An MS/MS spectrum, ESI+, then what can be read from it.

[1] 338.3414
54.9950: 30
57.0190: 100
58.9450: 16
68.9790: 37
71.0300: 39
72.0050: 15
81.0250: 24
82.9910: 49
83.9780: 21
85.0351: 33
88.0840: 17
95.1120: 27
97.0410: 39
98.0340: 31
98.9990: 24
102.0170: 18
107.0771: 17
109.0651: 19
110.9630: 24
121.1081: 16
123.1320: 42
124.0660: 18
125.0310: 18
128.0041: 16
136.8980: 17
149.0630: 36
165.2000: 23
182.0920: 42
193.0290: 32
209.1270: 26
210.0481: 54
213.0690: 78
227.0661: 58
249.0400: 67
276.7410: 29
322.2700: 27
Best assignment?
No confident match or formula. Retention time: 2048 s.

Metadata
Species: Homo sapiens
MS platform: Orbitrap Eclipse
Preparation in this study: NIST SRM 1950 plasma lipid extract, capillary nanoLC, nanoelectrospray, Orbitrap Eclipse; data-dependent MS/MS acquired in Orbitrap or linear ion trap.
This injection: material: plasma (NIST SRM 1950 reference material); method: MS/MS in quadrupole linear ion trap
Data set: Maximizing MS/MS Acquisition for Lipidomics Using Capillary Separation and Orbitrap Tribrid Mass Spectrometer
Tags: lipidomics, nanoLC, tribrid instrument
MassIVE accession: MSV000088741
